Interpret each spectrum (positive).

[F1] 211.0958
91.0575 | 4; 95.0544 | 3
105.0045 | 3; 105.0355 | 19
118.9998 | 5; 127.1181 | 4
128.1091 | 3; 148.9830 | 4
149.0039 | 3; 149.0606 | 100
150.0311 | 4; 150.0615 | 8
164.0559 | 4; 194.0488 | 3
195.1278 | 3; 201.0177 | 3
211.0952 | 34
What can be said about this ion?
[M+H]+ of C11H14O4, probably 2-(2-Hydroxyethoxy)ethyl benzoate, O=C(OCCOCCO)c1ccccc1. Class: Benzene and substituted derivatives. This scan alone may not settle the call. Confidence 0.77. Retention 50 s.
Annotated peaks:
- 149.0606: C9H9O2+
- 211.0952: C11H15O4+ (precursor)
Structure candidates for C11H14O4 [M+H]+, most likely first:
- 2-(2-Hydroxyethoxy)ethyl benzoate, O=C(OCCOCCO)c1ccccc1, p=0.77
- something else, p=0.23

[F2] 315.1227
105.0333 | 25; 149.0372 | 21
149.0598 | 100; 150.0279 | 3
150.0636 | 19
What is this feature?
[M+H]+ of C18H18O5, probably Diethylene glycol dibenzoate, O=C(OCCOCCOC(=O)c1ccccc1)c1ccccc1. This scan alone may not settle the call. Confidence 0.87. Retention 51 s.
Annotated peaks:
- 105.0333: C7H5O+ benzoyl
- 149.0598: C9H9O2+
Structure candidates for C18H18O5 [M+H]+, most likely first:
- Diethylene glycol dibenzoate, O=C(OCCOCCOC(=O)c1ccccc1)c1ccccc1, p=0.87
- something else, p=0.13

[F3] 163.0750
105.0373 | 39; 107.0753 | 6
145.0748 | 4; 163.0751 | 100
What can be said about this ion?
The ion is C10H11O2+. This scan alone may not settle the call. Retention 55 s.

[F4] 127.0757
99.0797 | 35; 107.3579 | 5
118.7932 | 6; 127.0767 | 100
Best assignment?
C7H11O2+; most likely C7H10O2 as [M+H]+. No structure assigned. This scan alone may not settle the call. Confidence 0.78. Retention 56 s.
Annotated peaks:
- 99.0797: C6H11O+
- 127.0767: C7H11O2+ (precursor)
Structure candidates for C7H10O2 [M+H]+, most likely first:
- CCC1=C(O)C(=O)CC1, p=0.30
- CC1CC(C)C(=O)C1=O, p=0.10
- 3,4-Dimethyl-1,2-cyclopentanedione, CC1CC(=O)C(=O)C1C, p=0.07
- something else, p=0.53

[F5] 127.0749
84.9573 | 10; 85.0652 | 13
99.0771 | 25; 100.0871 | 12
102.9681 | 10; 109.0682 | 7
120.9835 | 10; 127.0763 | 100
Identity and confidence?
Ion formula probably C7H11O2+. This scan alone may not settle the call. Retention 58 s.

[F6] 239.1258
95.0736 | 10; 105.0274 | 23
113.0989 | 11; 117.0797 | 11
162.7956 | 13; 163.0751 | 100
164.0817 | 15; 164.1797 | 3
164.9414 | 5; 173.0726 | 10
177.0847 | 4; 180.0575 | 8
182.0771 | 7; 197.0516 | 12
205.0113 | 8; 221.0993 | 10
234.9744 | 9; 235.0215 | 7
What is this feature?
C13H19O4+; most likely C13H18O4 as [M+H]+. No structure assigned. Class: Benzene and substituted derivatives. This scan alone may not settle the call. Confidence 0.93. Retention 58 s.
Annotated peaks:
- 163.0751: C10H11O2+
Structure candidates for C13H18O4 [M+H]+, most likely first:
- 1-(2-hydroxypropoxy)propan-2-yl benzoate, CC(O)COCC(C)OC(=O)c1ccccc1, p=0.30
- 3-(3-hydroxypropoxy)propyl benzoate, O=C(OCCCOCCCO)c1ccccc1, p=0.11
- 2-(2-hydroxypropoxy)propyl benzoate, CC(O)COC(C)COC(=O)c1ccccc1, p=0.05
- 1-(1-hydroxypropan-2-yloxy)propan-2-yl benzoate, CC(CO)OCC(C)OC(=O)c1ccccc1, p=0.05
- 2-(1-hydroxypropan-2-yloxy)propyl benzoate, CC(CO)OC(C)COC(=O)c1ccccc1, p=0.03
- something else, p=0.46

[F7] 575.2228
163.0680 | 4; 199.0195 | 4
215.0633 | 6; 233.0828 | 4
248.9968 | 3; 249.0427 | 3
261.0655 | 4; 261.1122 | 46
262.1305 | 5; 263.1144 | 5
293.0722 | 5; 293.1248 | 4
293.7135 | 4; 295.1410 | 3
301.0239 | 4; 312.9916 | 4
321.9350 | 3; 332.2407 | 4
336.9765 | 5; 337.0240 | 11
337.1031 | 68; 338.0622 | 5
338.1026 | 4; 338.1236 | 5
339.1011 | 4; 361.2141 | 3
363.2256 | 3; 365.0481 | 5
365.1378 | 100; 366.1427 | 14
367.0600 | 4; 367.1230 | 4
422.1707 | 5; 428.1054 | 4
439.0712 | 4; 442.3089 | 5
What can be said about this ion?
C31H36NaO9+; most likely C31H36O9 as [M+Na]+. No structure assigned. Confidence 0.75. Retention 59 s.
Annotated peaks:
- 293.1248: C12H21O8+
- 337.1031: C18H18NaO5+

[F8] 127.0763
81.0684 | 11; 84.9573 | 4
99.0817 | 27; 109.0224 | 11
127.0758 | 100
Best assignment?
Ion formula probably C7H11O2+. This scan alone may not settle the call. Confidence 0.86. Retention 59 s.
Annotated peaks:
- 81.0684: C6H9+
- 99.0817: C6H11O+
- 127.0758: C7H11O2+ (precursor)
Structure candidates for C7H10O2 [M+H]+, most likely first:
- CCC1=C(O)C(=O)CC1, p=0.20
- 3-methyl-4-oxohex-2-enal, CCC(=O)C(C)=CC=O, p=0.12
- CC1CC(C)C(=O)C1=O, p=0.07
- something else, p=0.61

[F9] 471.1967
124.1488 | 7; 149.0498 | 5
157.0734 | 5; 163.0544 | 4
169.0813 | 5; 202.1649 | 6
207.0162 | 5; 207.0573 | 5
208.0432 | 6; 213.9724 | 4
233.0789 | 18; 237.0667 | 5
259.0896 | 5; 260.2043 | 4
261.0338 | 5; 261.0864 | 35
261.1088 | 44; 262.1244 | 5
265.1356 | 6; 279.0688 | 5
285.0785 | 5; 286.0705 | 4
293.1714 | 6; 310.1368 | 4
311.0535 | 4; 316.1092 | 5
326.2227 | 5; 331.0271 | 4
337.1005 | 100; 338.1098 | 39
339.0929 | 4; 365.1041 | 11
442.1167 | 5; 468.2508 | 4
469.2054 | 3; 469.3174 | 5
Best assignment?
C24H32NaO8+; most likely C24H32O8 as [M+Na]+. No structure assigned. This scan alone may not settle the call. Confidence 0.76. Retention 60 s.
Annotated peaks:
- 163.0544: C13H7+
- 261.0864: C16H14NaO2+
- 261.1088: C13H18NaO4+
- 285.0785: C16H13O5+
- 293.1714: C15H26NaO4+
- 311.0535: C15H12NaO6+

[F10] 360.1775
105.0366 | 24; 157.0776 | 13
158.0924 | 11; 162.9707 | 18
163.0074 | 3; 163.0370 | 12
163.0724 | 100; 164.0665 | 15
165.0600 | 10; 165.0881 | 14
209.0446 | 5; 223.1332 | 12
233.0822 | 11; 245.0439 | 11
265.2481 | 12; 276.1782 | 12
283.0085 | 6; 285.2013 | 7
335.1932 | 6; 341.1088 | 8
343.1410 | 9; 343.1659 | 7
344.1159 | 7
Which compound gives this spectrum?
Ion formula probably C20H26NO5+. This scan alone may not settle the call. Much of the strong signal is not assigned to this ion. Retention 60 s.

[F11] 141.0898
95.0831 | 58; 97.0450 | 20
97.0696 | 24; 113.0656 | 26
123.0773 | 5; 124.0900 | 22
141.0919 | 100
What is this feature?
The ion is C8H13O2+. This scan alone may not settle the call. Retention 60 s.

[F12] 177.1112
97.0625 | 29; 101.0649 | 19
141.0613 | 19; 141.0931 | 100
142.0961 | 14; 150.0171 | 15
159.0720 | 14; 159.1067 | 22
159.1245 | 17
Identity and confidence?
The ion is C8H17O4+. This scan alone may not settle the call. Much of the strong signal is not assigned to this ion. Retention 64 s.

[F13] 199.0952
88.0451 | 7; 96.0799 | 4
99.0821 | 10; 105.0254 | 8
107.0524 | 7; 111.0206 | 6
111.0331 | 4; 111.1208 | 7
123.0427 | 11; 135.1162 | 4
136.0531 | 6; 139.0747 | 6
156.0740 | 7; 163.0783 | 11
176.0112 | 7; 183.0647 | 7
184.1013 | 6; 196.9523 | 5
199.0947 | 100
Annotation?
Ion formula probably C10H15O4+. This scan alone may not settle the call. Retention 65 s.

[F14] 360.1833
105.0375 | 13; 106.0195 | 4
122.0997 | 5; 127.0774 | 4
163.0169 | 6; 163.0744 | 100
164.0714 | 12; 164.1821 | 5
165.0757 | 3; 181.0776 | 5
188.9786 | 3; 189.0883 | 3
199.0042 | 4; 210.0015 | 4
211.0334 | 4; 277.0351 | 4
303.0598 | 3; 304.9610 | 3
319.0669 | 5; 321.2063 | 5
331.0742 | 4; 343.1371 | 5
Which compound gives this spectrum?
[M+NH4]+ of C20H22O5; best candidate, uncertain: Di(propylene glycol) dibenzoate, CC(COCC(C)OC(=O)c1ccccc1)OC(=O)c1ccccc1. Class: Benzene and substituted derivatives. This scan alone may not settle the call. Confidence 0.53. Retention 66 s.
Annotated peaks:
- 163.0744: C10H11O2+
- 164.0714: C9H10NO2+
Structure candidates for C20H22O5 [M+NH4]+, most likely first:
- Di(propylene glycol) dibenzoate, CC(COCC(C)OC(=O)c1ccccc1)OC(=O)c1ccccc1, p=0.53
- 2-(2-benzoyloxypropoxy)propyl benzoate, CC(COC(=O)c1ccccc1)OCC(C)OC(=O)c1ccccc1, p=0.09
- 2-(1-benzoyloxypropan-2-yloxy)propyl benzoate, CC(COC(=O)c1ccccc1)OC(C)COC(=O)c1ccccc1, p=0.04
- 3-(3-benzoyloxypropoxy)propyl benzoate, O=C(OCCCOCCCOC(=O)c1ccccc1)c1ccccc1, p=0.03
- something else, p=0.31

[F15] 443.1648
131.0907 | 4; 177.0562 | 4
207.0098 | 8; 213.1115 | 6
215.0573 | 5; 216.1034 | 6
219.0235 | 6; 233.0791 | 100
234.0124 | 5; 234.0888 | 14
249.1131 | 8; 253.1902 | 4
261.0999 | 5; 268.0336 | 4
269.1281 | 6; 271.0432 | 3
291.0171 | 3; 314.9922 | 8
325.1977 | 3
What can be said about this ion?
The ion is C22H28NaO8+. This scan alone may not settle the call. Confidence 0.96. Retention 66 s.
Annotated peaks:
- 215.0573: C9H11O6+
- 249.1131: C14H17O4+
- 261.0999: C11H17O7+

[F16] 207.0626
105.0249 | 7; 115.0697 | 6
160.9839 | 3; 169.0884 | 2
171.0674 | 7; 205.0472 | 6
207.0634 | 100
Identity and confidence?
Ion formula probably C9H12NaO4+. This scan alone may not settle the call. Retention 71 s.

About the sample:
Species: Homo sapiens
Acquired on: maXis
Treatment: decomposition of donor body outdoors
Method: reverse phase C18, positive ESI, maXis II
Material: skin swab
Extract: 80% methanol
Clinical group: deceased
Dataset: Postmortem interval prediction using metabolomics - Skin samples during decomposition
